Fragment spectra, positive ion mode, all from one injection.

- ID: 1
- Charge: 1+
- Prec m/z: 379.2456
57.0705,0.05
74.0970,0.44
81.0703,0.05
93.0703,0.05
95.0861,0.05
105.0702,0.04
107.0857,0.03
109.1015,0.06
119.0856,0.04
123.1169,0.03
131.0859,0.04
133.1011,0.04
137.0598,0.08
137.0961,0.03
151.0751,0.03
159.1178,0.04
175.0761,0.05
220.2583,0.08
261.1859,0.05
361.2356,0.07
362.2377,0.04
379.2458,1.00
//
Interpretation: Neutral losses: H2O to 361.2356. Fragments with one fitting formula: 137.0961 C9H13O+, 137.0598 C8H9O2+, 131.0859 C10H11+, 119.0856 C9H11+, 109.1015 C8H13+, 107.0857 C8H11+, 105.0702 C8H9+, 95.0861 C7H11+, 93.0703 C7H9+, 81.0703 C6H9+. No formula scored well. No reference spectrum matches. Observed at 5.7 min.

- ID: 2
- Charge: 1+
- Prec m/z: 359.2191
57.0706,0.09 C4H9+
67.0545,0.07 C5H7+
74.0971,0.51
81.0704,0.12 C6H9+
93.0706,0.07 C7H9+
95.0857,0.13 C7H11+
97.0653,0.07 C6H9O+
105.0703,0.07 C8H9+
107.0861,0.11 C8H11+
109.0655,0.08 C7H9O+
109.1012,0.09 C8H13+
121.1016,0.06
133.1010,0.08
137.0596,0.12 C8H9O2+
145.1014,0.11
147.0805,0.07 C10H11O+
175.1109,0.06
177.0878,0.09
199.1122,0.06
341.2094,0.26 C20H30NaO3+ (loss of H2O)
342.2125,0.07
359.2199,1.00 C20H32NaO4+ (precursor)
//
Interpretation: Ion C20H32NaO4+, likely [M+Na]+ of C20H32O4; structure open. Observed at 5.6 min.
Chance of each structure for C20H32O4 [M+Na]+: Prostaglandin A1, CCCCCC(O)C=CC1C=CC(=O)C1CCCCCCC(=O)O 0.25 | PGB1, CCCCCC(O)C=CC1=C(CCCCCCC(=O)O)C(=O)CC1 0.17 | 11-deoxy Prostaglandin E2, CCCCCC(O)C=CC1CCC(=O)C1CC=CCCCC(=O)O 0.05 | other 0.53

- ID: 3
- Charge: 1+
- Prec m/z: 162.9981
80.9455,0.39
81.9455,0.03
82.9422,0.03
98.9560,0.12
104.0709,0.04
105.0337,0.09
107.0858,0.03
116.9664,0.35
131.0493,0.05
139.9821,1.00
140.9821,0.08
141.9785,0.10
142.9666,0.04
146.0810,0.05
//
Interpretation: Reads as inorganic or metal-containing ion. Observed at 5.5 min.

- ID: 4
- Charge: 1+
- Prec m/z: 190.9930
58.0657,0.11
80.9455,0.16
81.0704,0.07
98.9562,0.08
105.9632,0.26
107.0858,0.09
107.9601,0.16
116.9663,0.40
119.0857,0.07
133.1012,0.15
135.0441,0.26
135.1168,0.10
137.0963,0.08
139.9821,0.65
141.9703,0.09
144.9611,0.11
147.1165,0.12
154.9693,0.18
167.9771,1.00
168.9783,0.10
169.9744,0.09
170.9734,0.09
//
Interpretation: Reads as inorganic or metal-containing ion. Observed at 5.5 min.

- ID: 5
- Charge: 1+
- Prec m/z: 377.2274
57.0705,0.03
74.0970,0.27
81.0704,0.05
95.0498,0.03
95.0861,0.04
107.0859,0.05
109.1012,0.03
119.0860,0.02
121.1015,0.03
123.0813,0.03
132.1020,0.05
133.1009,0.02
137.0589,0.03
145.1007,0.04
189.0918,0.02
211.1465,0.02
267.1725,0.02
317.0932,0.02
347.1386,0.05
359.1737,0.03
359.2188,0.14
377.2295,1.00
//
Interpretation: Formula candidates: C17H33N2O7+ (58% of fragment height). If right, neutral C17H32N2O7, [M+H]+. Assuming C17H33N2O7+: main product ions: 359.2188 C17H31N2O6+, 189.0918 C12H13O2+, 137.0589 C8H9O2+, 132.1020 C6H14NO2+, 123.0813 C8H11O+, 119.0860 C9H11+, 109.1012 C8H13+, 107.0859 C8H11+, 95.0861 C7H11+, 95.0498 C6H7O+, 81.0704 C6H9+, 74.0970 C4H12N+, 57.0705 C4H9+. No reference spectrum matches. Observed at 5.5 min.

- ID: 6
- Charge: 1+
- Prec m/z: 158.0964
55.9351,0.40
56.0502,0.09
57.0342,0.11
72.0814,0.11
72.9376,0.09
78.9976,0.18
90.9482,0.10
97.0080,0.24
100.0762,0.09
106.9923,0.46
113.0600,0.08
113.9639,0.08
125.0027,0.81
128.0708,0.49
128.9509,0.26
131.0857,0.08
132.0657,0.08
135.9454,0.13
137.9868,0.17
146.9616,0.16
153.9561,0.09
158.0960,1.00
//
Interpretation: Fragments with one fitting formula: 131.0857 C10H11+. No formula scored well. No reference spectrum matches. Observed at 5.5 min.

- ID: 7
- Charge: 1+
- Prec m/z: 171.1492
55.0551,0.11 C4H7+
57.0342,1.00 C3H5O+
59.0497,0.07 C3H7O+
72.0450,0.71 C3H6NO+ (loss of C6H13N)
83.0860,0.20 C6H11+ (loss of C3H8N2O)
87.0446,0.10
89.0714,0.68 C3H9N2O+ (loss of C6H10)
90.9038,0.10
105.0546,0.09
122.0198,0.11
128.0708,0.08
130.9668,0.10
131.0855,0.20
131.9300,0.10
132.0657,0.13
132.0807,0.20
145.1009,0.07
146.0812,0.49
148.9775,0.18
149.9405,0.19
150.0140,0.14
171.1492,0.60 C9H19N2O+ (precursor)
//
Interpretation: Ion C9H19N2O+, likely [M+H]+ of C9H18N2O; structure open. Observed at 5.5 min.

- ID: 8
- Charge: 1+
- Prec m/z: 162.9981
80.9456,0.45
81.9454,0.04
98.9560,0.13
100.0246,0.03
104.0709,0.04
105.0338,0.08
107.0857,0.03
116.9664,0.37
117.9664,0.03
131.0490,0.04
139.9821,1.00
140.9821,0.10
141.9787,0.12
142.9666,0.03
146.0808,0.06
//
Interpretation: Reads as inorganic or metal-containing ion. Observed at 5.6 min.

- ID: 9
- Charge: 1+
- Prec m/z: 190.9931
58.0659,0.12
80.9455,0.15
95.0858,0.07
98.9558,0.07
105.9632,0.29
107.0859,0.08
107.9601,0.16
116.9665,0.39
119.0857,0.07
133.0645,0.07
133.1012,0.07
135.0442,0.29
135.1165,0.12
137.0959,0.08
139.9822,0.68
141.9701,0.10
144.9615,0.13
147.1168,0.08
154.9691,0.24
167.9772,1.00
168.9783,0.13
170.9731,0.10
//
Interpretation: Reads as inorganic or metal-containing ion. Observed at 5.7 min.

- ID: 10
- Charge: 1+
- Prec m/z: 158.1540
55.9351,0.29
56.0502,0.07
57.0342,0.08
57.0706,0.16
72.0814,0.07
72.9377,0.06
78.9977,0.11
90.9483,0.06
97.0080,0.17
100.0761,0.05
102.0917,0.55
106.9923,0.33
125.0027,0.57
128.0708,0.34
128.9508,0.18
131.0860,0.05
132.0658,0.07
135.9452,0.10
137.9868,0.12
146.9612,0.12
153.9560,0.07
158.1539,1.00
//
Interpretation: Ion formula C9H20NO+; adduct and structure open. Observed at 5.7 min.

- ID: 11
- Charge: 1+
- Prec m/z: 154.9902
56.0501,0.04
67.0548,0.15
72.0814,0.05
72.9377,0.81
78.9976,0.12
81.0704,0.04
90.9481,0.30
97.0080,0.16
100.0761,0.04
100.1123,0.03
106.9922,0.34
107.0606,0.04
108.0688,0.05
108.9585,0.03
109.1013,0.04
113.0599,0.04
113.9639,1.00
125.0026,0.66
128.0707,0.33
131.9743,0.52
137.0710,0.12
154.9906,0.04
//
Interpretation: Likely iron adduct ion: FeC4H7N2O+. Observed at 5.6 min.

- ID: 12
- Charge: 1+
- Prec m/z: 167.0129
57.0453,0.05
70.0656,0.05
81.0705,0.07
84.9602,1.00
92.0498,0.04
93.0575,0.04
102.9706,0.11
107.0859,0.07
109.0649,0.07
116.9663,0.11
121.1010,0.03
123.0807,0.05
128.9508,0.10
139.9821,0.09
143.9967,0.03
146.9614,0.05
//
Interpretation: Reads as inorganic or metal-containing ion. This scan alone may not settle the call. Observed at 5.7 min.

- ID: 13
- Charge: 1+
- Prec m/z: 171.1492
55.0550,0.12 C4H7+
57.0342,1.00 C3H5O+
67.0548,0.14 C5H7+
72.0450,0.73 C3H6NO+ (loss of C6H13N)
83.0862,0.20 C6H11+ (loss of C3H8N2O)
87.0448,0.10
89.0715,0.65 C3H9N2O+ (loss of C6H10)
89.9403,0.09
90.9037,0.11
105.0549,0.10
109.1016,0.13 C8H13+ (loss of CH6N2O)
122.0196,0.14
130.9668,0.09
131.0854,0.11
131.9299,0.15
132.0658,0.17
132.0808,0.18
146.0813,0.54
148.9771,0.25
149.9407,0.31
150.0142,0.20
171.1492,0.61 C9H19N2O+ (precursor)
//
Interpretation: Ion C9H19N2O+, likely [M+H]+ of C9H18N2O; structure open. Observed at 5.7 min.

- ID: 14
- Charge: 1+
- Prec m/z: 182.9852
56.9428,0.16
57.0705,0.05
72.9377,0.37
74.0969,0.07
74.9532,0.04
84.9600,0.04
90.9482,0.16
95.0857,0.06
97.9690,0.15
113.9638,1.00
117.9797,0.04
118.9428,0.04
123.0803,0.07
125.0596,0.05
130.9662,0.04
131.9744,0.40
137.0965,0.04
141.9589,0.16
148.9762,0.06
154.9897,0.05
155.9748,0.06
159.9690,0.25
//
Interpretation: Reads as inorganic or metal-containing ion. Observed at 5.6 min.

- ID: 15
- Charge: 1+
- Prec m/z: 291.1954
81.0705,0.61 C6H9+
93.0704,0.22 C7H9+
95.0860,1.00 C7H11+
97.1014,0.17 C7H13+
105.0703,0.35 C8H9+
107.0860,0.29 C8H11+
109.1016,0.35 C8H13+
119.0860,0.32 C9H11+
121.1011,0.18
123.0807,0.30 C8H11O+
131.0852,0.17 C10H11+
133.1015,0.23
145.1016,0.37
147.1167,0.27
159.1163,0.18
171.1174,0.24 C13H15+
185.1312,0.16
220.0855,0.17
227.1791,0.77 C17H23+ (loss of CH2O2 + H2O)
228.1832,0.19
245.1893,0.67 C17H25O+ (loss of CH2O2)
273.1852,0.39 C18H25O2+ (loss of H2O)
//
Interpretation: Ion C18H27O3+, likely [M+H]+ of C18H26O3; structure open. Observed at 5.5 min.

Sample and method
Source given for the study: environmental samples
Instrument: Q Exactive HF
Preparation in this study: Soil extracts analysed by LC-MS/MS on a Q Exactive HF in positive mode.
Material: forest soil
Setting: forest
Method: positive mode LC-MS/MS, Q Exactive HF
Data set: Tuebingen Forest Soil Meta-Metabolome
Repository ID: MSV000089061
